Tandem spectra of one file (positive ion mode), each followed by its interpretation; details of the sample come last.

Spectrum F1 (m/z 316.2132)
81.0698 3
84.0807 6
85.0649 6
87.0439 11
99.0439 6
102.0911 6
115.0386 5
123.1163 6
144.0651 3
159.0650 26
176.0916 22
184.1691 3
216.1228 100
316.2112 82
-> [M+H]+ of C16H29NO5; best candidate, uncertain: COC(=O)CCC(=O)OCCN1C(C)(C)CC(O)CC1(C)C. Elutes at 1.3 min.
Fragment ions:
  84.0807 C5H10N+
  85.0649 C5H9O+
  87.0439 C4H7O2+
  99.0439 C5H7O2+
  102.0911 C5H12NO+
  115.0386 C5H7O3+
  123.1163 C9H15+
  159.0650 C7H11O4+
  176.0916 C7H14NO4+
  216.1228 C10H18NO4+
  316.2112 precursor
Chance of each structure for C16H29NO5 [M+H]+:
  0.66 COC(=O)CCC(=O)OCCN1C(C)(C)CC(O)CC1(C)C
  0.06 C=C(CC(=O)OC)OOCCN1C(C)(C)CC(O)CC1(C)C
  0.03 COC(=O)CCC(=O)OCCN1C(C)(C)CCC(O)C1(C)C
  0.25 other

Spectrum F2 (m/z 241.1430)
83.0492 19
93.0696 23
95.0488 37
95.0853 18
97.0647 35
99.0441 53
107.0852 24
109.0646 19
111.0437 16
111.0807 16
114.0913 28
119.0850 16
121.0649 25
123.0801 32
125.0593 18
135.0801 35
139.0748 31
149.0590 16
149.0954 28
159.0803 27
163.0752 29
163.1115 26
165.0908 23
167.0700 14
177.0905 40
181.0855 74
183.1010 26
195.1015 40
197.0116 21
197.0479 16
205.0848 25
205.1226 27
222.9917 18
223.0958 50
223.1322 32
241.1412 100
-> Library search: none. No formula scored well. Neutral losses: H2O to 223.1322, 2 H2O to 205.1226, C2H6O to 195.1015, C6H10O4 to 95.0853. Small ions: 121.0649 C8H9O+, 119.0850 C9H11+, 111.0807 C7H11O+, 107.0852 C8H11+, 99.0441 C5H7O2+, 95.0853 C7H11+, 93.0696 C7H9+, 83.0492 C5H7O+. Elutes at 1.4 min.

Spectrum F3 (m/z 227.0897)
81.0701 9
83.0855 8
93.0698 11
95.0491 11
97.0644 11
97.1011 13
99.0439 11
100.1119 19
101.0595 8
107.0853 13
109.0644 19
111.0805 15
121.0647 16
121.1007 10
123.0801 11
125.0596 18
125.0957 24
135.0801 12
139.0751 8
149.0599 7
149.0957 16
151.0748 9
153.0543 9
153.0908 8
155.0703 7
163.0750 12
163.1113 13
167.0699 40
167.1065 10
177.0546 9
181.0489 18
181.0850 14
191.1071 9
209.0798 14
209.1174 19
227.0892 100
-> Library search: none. No formula scored well. Neutral losses: H2O to 209.0798, CH2O2 to 181.0850, C2H6O to 181.0489. Small ions: 155.0703 C8H11O3+, 111.0805 C7H11O+, 107.0853 C8H11+, 97.1011 C7H13+, 93.0698 C7H9+, 83.0855 C6H11+, 81.0701 C6H9+. Elutes at 1.5 min.

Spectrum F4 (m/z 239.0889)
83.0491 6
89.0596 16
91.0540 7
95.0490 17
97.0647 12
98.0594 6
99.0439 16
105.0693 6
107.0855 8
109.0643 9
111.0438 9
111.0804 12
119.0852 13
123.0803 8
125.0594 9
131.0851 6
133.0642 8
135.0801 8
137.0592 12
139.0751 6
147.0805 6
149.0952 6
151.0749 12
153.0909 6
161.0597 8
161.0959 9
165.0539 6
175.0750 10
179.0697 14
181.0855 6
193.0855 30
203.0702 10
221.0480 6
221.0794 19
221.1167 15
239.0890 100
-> Ion C10H16NaO5+, likely [M+Na]+ of C10H16O5; structure open. Elutes at 1.3 min.
Fragment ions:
  83.0491 C5H7O+
  89.0596 C4H9O2+
  91.0540 C7H7+
  95.0490 C6H7O+
  97.0647 C6H9O+
  99.0439 C5H7O2+
  105.0693 C8H9+
  107.0855 C8H11+
  109.0643 C7H9O+
  111.0438 C6H7O2+
  111.0804 C7H11O+
  119.0852 C9H11+
  125.0594 C7H9O2+
  131.0851 C10H11+
  133.0642 C9H9O+
  137.0592 C8H9O2+
  139.0751 C8H11O2+
  147.0805 C10H11O+
  151.0749 C9H11O2+
  153.0909 C9H13O2+
  161.0597 C10H9O2+
  165.0539 C9H9O3+
  179.0697 C10H11O3+
  181.0855 C10H13O3+
  221.0794 C10H14NaO4+
  239.0890 precursor

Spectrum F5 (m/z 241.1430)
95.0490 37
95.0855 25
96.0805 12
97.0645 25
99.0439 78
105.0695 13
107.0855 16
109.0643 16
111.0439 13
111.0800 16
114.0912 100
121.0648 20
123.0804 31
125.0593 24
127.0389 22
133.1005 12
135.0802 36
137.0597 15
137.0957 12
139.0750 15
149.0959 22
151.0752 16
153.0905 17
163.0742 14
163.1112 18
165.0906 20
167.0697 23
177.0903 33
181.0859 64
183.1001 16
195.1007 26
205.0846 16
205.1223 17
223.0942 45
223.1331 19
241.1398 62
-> Tentative composition C13H21O4+. This scan alone may not settle the call. Elutes at 1.3 min.
Fragment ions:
  95.0490 C6H7O+
  95.0855 C7H11+
  97.0645 C6H9O+
  99.0439 C5H7O2+
  105.0695 C8H9+
  107.0855 C8H11+
  109.0643 C7H9O+
  111.0439 C6H7O2+
  111.0800 C7H11O+
  121.0648 C8H9O+
  125.0593 C7H9O2+
  127.0389 C6H7O3+
  133.1005 C10H13+
  137.0597 C8H9O2+
  137.0957 C9H13O+
  139.0750 C8H11O2+
  149.0959 C10H13O+
  151.0752 C9H11O2+
  153.0905 C9H13O2+
  163.1112 C11H15O+
  165.0906 C10H13O2+
  167.0697 C9H11O3+
  177.0903 C11H13O2+
  181.0859 C10H13O3+
  195.1007 C11H15O3+
  205.1223 C13H17O2+
  223.1331 C13H19O3+
Chance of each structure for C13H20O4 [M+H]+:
  0.07 2,5,9,11-tetramethyl-1,7-dioxaspiro[5.5]undecane-4,10-dione, CC1CC(=O)C(C)C2(OCC(C)C(=O)C2C)O1
  0.03 9-hydroxy-3-methyl-8-oxo-dodec-trans-6-en-4-olide, CCCC(O)C(=O)C=CCC1OC(=O)CC1C
  0.90 other

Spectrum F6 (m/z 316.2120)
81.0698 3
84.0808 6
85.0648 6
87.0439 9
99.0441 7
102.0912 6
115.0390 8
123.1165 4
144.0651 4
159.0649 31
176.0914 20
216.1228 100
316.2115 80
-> [M+H]+ of C16H29NO5; best candidate, uncertain: COC(=O)CCC(=O)OCCN1C(C)(C)CC(O)CC1(C)C. Elutes at 1.4 min.
Fragment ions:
  84.0808 C5H10N+
  85.0648 C5H9O+
  87.0439 C4H7O2+
  99.0441 C5H7O2+
  102.0912 C5H12NO+
  115.0390 C5H7O3+
  123.1165 C9H15+
  159.0649 C7H11O4+
  176.0914 C7H14NO4+
  216.1228 C10H18NO4+
  316.2115 precursor
Chance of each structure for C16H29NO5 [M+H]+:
  0.66 COC(=O)CCC(=O)OCCN1C(C)(C)CC(O)CC1(C)C
  0.06 C=C(CC(=O)OC)OOCCN1C(C)(C)CC(O)CC1(C)C
  0.03 COC(=O)CCC(=O)OCCN1C(C)(C)CCC(O)C1(C)C
  0.25 other

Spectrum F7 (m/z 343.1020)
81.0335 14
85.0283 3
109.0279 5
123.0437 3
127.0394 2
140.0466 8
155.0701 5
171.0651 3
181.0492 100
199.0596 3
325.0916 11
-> Tentatively COc1cc(C(=O)OCC2OC(O)C(O)C(O)C2O)cc(OC)c1O or a related isomer (C15H20O10, [M+H-H2O]+). Elutes at 1.4 min.
Fragment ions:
  81.0335 C5H5O+
  109.0279 C6H5O2+
  155.0701 C8H11O3+
  181.0492 C9H9O4+
  325.0916 C15H17O8+
Chance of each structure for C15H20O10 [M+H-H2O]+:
  0.59 COc1cc(C(=O)OCC2OC(O)C(O)C(O)C2O)cc(OC)c1O
  0.05 Benzoic acid + 1O, 2MeO, O-Hex, COc1cc(C(=O)OC2OC(CO)C(O)C(O)C2O)cc(OC)c1O
  0.36 other

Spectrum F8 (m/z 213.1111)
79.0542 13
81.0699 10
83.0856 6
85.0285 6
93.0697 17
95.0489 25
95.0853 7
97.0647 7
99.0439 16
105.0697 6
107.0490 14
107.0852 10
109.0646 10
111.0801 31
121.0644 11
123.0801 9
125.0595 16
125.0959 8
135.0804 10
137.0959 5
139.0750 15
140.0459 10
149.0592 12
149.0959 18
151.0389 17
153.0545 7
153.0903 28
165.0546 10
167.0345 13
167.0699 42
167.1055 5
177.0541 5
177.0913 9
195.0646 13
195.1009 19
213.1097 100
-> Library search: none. No formula scored well. Neutral losses: H2O to 195.1009, C2H6O to 167.0699, C2H4O2 to 153.0903, CH2O2 + H2O to 149.0959. Small ions: 107.0852 C8H11+, 105.0697 C8H9+, 95.0853 C7H11+, 93.0697 C7H9+, 85.0285 C4H5O2+, 83.0856 C6H11+, 81.0699 C6H9+, 79.0542 C6H7+. Elutes at 1.4 min.

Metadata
Species named by the depositors: Homo sapiens
Mass spectrometer: Q Exactive
Extract: ethanol
Material: surface swab
Setting: house
Project: Homechem LCMS data
Keywords: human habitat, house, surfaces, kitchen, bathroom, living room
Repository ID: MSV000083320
